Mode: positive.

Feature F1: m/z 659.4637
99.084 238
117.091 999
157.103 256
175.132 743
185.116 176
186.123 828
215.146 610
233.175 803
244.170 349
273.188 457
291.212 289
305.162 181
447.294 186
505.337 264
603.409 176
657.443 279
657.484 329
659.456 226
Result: Unassigned. Retention 471 s.

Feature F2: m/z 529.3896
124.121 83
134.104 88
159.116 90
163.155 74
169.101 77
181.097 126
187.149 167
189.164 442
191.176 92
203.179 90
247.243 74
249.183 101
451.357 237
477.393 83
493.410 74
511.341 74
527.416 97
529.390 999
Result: The ion is C33H53O5+. Retention 475 s.

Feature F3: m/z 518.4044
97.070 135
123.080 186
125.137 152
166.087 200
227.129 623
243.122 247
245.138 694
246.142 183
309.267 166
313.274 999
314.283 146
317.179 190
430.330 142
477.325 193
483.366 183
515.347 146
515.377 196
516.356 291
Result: Best ion formula, uncertain: C28H56NO7+. Retention 461 s.
Peak formulas, by exact mass: 123.080: C8H11O+; 166.087: C9H12NO2+; 227.129: C12H19O4+; 243.122: C12H19O5+; 245.138: C12H21O5+; 313.274: C19H37O3+; 430.330: C27H44NO3+ loss of CH12O4; 483.366: C28H51O6+ loss of H2O + NH3

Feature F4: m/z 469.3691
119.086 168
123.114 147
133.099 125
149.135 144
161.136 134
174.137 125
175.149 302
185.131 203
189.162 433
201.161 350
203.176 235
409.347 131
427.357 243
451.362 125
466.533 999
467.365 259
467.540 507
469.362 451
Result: Best ion formula, uncertain: C31H49O3+. Much of the strong signal is not assigned to this ion. Retention 475 s.

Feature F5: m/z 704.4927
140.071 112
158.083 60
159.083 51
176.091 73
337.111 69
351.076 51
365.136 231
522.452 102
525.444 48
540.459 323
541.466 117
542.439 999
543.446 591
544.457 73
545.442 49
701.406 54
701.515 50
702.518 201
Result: Neutral losses: C6H10O5 to 542.439. Low-mass fragments fit 140.071 C7H10NO2+. Retention 471 s.

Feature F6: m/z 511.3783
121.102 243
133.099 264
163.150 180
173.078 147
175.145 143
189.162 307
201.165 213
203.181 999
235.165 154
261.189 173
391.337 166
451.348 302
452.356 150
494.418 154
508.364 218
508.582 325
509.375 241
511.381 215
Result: Best ion formula, uncertain: C33H51O4+. Much of the strong signal is not assigned to this ion. Retention 475 s.

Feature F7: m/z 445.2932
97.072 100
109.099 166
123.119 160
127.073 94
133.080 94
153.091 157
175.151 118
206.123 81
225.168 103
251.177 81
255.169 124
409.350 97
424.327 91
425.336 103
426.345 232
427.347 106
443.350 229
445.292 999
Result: Best ion formula, uncertain: C25H42NaO5+. This ion alone may not settle the call. Retention 468 s.

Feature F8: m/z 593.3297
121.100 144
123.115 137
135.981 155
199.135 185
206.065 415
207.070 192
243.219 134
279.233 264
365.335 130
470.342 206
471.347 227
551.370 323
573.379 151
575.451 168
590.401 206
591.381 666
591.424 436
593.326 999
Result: Low-mass fragments fit 121.100 C9H13+. Retention 475 s.

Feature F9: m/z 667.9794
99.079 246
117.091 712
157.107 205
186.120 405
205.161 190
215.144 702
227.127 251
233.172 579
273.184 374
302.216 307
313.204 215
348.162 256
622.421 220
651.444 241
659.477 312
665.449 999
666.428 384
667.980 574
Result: Low-mass fragments fit 117.091 C6H13O2+. Retention 471 s.

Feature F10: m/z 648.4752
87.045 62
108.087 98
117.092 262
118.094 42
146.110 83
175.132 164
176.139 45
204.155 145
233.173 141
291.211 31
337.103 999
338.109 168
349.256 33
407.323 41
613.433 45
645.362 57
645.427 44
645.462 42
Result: Low-mass fragments fit 117.092 C6H13O2+, 87.045 C4H7O2+. Retention 469 s.

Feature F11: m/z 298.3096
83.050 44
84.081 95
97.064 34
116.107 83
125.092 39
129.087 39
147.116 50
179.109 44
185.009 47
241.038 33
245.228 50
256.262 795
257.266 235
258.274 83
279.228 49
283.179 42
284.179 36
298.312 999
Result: Ion C19H40NO+, likely [M+H]+ of C19H39NO; structure open. This scan alone may not settle the call. Retention 472 s.
Peak formulas, by exact mass: 83.050: C5H7O+; 84.081: C5H10N+; 116.107: C6H14NO+; 256.262: C16H34NO+ loss of C3H6; 298.312: precursor
Candidates for C19H39NO [M+H]+, with the chance of each: Palmitoylisopropylamide, CCCCCCCCCCCCCCCC(=O)NC(C)C: 11%; other: 89%

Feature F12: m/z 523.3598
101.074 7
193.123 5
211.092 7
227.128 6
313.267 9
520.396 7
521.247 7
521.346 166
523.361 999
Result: Best ion formula, uncertain: C30H51O7+. This scan alone may not settle the call. Retention 463 s.

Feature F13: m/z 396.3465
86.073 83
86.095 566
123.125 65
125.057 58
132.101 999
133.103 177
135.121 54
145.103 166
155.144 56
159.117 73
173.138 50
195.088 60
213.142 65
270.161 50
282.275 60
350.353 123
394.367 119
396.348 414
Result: Probably FA 18:1 amide of leucine, C24H45NO3, as [M+H]+. Retention 456 s.

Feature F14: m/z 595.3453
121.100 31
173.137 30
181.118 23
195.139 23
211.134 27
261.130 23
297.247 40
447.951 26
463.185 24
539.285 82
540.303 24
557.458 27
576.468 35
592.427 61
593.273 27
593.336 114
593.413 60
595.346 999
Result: Best ion formula, uncertain: C30H52NaO10+. This ion alone may not settle the call. Retention 473 s.

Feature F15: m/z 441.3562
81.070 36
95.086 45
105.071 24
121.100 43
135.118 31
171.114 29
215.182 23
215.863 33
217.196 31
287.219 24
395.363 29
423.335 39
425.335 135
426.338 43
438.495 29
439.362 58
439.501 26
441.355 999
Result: Low-mass fragments fit 95.086 C7H11+, 81.070 C6H9+. Retention 476 s.

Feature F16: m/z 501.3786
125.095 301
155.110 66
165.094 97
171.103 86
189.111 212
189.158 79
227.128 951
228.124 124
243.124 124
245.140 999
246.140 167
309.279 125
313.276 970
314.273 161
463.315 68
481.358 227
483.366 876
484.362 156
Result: Best ion formula, uncertain: C28H53O7+. Retention 461 s.
Peak formulas, by exact mass: 125.095: C8H13O+; 227.128: C12H19O4+; 245.140: C12H21O5+; 309.279: C20H37O2+; 483.366: C28H51O6+ loss of H2O

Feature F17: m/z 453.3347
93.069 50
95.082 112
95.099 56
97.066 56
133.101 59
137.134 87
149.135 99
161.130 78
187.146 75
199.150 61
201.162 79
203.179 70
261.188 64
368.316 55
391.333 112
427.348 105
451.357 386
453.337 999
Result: Best ion formula, uncertain: C30H45O3+. This scan alone may not settle the call. Retention 474 s.

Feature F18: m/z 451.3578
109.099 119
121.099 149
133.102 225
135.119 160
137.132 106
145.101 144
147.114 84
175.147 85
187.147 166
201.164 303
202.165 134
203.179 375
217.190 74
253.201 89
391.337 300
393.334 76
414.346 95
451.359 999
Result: Neutral losses: C2H4O2 to 391.337. Low-mass fragments fit 145.101 C11H13+, 137.132 C10H17+. Retention 475 s.

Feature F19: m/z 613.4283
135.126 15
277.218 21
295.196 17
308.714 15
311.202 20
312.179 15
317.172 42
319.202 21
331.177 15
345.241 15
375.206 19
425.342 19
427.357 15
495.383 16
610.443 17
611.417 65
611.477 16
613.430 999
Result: Best ion formula, uncertain: C32H62NaO9+. This ion alone may not settle the call. Retention 457 s.

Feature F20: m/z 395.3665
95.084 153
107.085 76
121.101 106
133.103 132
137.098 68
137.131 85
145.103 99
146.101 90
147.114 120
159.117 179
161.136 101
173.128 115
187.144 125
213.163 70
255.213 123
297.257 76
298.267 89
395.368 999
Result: Best ion formula, uncertain: C29H47+. Retention 470 s.

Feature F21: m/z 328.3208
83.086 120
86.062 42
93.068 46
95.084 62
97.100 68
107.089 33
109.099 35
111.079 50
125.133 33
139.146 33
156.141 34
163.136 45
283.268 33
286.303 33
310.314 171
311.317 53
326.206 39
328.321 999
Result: The ion is C20H42NO2+. Retention 465 s.

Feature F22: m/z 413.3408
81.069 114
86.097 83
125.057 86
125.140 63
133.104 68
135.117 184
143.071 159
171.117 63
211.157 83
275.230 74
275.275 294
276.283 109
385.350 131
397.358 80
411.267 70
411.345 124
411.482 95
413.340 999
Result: Low-mass fragments fit 171.117 C13H15+, 143.071 C7H11O3+, 135.117 C10H15+, 86.097 C5H12N+. Retention 474 s.

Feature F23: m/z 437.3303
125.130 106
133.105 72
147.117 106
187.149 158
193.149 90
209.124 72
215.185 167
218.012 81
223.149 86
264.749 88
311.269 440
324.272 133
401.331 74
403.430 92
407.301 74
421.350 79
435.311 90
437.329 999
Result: Low-mass fragments fit 147.117 C11H15+. Retention 462 s.

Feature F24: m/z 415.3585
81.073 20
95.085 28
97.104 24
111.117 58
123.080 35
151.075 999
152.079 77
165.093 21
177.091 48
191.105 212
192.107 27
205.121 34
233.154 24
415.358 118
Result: Best ion formula, uncertain: C28H47O2+. Likely class: Prenol lipids. Retention 465 s.
Peak formulas, by exact mass: 111.117: C8H15+; 151.075: C9H11O2+; 177.091: C11H13O2+; 415.358: precursor
Candidates for C28H46O2 [M+H]+, with the chance of each: CC(C)=CCCC(C)CCCC(C)CCCC1(C)CCc2cc(O)c(C)c(C)c2O1: 28%; CC(C)=CCCC(C)CCCC(C)CCCC1(C)CCc2c(C)c(O)cc(C)c2O1: 13%; other: 59%

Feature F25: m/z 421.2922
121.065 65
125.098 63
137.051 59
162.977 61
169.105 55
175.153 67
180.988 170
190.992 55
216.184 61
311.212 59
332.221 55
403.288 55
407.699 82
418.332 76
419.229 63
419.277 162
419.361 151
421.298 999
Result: Unassigned. Retention 459 s.

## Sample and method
Species: Homo sapiens
MS platform: maXis
Material: feces
Title: Danone fermentation study
